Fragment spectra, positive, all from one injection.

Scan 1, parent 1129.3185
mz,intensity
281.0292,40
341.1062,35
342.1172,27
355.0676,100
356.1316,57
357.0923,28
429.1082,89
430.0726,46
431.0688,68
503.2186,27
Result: Likely siloxane background ion. A better scan would help confirm this. RT = 1547 s

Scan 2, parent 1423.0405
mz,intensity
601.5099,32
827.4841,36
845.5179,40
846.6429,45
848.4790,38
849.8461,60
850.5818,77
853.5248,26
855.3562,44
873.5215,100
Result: Ion formula probably C77H150NO17P2+. Much of the strong signal is not assigned to this ion. RT = 1557 s

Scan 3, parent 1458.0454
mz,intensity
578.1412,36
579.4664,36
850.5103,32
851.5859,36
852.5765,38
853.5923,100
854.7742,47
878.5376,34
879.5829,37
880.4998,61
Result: Ion formula probably C81H151O17P2+. This ion alone may not settle the call. Much of the strong signal is not assigned to this ion. RT = 1558 s

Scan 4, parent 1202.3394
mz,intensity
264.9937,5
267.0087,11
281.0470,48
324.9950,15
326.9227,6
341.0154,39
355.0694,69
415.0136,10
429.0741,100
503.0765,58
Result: Likely siloxane background ion. A better scan would help confirm this. RT = 1559 s

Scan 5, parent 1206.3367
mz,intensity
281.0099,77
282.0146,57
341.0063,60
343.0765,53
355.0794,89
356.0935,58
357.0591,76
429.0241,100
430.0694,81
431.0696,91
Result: Likely siloxane background ion. A better scan would help confirm this. RT = 1560 s

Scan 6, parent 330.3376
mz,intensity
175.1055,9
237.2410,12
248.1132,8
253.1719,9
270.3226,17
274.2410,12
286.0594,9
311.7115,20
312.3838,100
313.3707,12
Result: Ion formula probably C20H44NO2+. Much of the strong signal is not assigned to this ion. RT = 1563 s

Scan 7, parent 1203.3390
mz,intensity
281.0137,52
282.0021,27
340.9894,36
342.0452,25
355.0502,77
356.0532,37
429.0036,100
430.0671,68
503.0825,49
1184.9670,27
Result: Likely siloxane background ion. A better scan would help confirm this. RT = 1569 s

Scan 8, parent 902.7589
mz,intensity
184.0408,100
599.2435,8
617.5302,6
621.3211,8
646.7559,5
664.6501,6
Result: A weak lead: PC 44:0, C52H104NO8P, [M+H]+. A better scan would help confirm this. RT = 1600 s.
Fragment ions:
- 184.0408 C11H6NO2+
- 617.5302 C36H74O5P+

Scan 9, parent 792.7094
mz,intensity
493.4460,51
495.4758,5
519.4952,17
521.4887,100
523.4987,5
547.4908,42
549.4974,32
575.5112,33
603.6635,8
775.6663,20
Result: Composition C49H94NO6+; not identified further. RT = 1607 s

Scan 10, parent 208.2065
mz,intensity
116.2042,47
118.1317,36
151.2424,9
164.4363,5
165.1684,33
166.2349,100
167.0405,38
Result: Composition C14H26N+; not identified further. Much of the strong signal is not assigned to this ion. RT = 1619 s

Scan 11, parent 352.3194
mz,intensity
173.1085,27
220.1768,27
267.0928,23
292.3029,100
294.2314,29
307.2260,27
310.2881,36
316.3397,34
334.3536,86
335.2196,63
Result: Ion formula probably C20H43NNaO2+. This ion alone may not settle the call. Much of the strong signal is not assigned to this ion. RT = 1622 s

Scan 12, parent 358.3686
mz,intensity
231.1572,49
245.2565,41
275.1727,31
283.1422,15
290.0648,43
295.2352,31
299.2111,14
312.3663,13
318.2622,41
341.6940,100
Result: Ion formula probably C22H48NO2+. RT = 1627 s

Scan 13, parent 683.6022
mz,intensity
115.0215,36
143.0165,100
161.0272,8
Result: Ion formula probably C42H83O4S+. RT = 1631 s.
Fragment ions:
- 115.0215 C5H7OS+
- 143.0165 C6H7O2S+
- 161.0272 C6H9O3S+

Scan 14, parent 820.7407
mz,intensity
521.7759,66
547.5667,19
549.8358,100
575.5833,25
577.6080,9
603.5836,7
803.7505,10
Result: Ion formula probably C51H98NO6+. Much of the strong signal is not assigned to this ion. RT = 1639 s

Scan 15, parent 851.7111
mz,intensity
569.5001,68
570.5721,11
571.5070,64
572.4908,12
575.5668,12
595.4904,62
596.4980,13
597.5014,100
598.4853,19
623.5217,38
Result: Composition C53H96NaO6+; not identified further. A better scan would help confirm this. RT = 1646 s

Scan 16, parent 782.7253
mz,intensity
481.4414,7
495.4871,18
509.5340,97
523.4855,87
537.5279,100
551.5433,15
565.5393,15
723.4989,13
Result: Ion formula probably C48H96NO6+. RT = 1656 s

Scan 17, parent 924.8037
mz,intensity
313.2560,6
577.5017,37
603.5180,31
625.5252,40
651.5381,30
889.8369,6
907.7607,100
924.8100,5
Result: Composition C59H106NO6+; not identified further. RT = 1662 s

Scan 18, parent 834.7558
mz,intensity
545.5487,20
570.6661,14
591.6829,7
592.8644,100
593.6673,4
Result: Ion formula probably C52H100NO6+. A better scan would help confirm this. Much of the strong signal is not assigned to this ion. RT = 1666 s

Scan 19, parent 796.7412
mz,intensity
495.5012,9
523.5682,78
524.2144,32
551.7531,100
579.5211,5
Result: Ion formula probably C49H98NO6+. Much of the strong signal is not assigned to this ion. RT = 1668 s

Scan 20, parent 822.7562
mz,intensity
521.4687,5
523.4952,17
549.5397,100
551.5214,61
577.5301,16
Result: Ion formula probably C51H100NO6+. Much of the strong signal is not assigned to this ion. RT = 1675 s

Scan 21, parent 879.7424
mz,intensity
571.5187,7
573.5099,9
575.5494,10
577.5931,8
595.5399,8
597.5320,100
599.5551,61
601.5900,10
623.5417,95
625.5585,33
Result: Ion formula probably C55H100NaO6+. Class: Glycerolipids. A better scan would help confirm this. RT = 1676 s.
Fragment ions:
- 573.5099 C34H69O6+
- 577.5931 C39H77O2+
- 601.5900 C39H78NaO2+
- 623.5417 C42H71O3+
- 625.5585 C42H73O3+

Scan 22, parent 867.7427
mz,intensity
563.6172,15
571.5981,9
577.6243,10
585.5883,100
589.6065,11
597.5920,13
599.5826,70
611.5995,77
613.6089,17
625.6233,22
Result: Composition C54H100NaO6+; not identified further. A better scan would help confirm this. RT = 1684 s

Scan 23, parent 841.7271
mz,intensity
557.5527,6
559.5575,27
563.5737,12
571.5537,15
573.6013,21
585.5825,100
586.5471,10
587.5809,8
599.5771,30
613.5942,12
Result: C52H98NaO6+; most likely C52H98O6 as [M+Na]+. No structure assigned. Class: Glycerolipids. A better scan would help confirm this. RT = 1684 s.
Fragment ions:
- 557.5527 C35H73O4+
- 585.5825 C37H77O4+
- 613.5942 C42H77O2+

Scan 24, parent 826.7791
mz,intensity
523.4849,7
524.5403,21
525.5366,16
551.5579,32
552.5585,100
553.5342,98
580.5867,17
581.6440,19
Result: Ion formula probably C51H102NO6+. The selected precursor is its M+2 isotope peak. RT = 1698 s

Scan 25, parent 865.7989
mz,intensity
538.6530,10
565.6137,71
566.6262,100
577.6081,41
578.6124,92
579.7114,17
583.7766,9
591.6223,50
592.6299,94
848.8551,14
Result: Ion formula probably C53H105N2O6+. A better scan would help confirm this. RT = 1699 s.
Fragment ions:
- 566.6262 C38H80NO+
- 591.6223 C39H79N2O+

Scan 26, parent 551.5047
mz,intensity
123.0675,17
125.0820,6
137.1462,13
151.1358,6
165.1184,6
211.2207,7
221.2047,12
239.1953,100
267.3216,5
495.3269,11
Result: Ion formula probably C35H67O4+. A better scan would help confirm this. RT = 1700 s

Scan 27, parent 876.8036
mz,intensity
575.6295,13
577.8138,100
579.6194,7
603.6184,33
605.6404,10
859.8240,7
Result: Ion formula probably C55H106NO6+. Much of the strong signal is not assigned to this ion. RT = 1701 s

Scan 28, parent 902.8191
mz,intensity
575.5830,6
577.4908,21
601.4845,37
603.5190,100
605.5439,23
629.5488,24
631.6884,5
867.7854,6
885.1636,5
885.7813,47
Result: Composition C57H108NO6+; not identified further. RT = 1701 s

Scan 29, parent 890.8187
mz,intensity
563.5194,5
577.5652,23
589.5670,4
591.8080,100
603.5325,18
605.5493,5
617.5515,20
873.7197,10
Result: Ion formula probably C56H108NO6+. A better scan would help confirm this. Much of the strong signal is not assigned to this ion. RT = 1705 s

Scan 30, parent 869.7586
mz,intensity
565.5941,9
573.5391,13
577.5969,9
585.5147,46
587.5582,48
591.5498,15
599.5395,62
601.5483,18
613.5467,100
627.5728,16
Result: Ion formula probably C56H101O6+. A better scan would help confirm this. RT = 1710 s

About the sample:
Organism or sample type: Homo sapiens
Instrument: LTQ Orbitrap Velos
Material: cells
Time: 48 h
Treatment: GFP plasmid
Strain: HEK293T
Title: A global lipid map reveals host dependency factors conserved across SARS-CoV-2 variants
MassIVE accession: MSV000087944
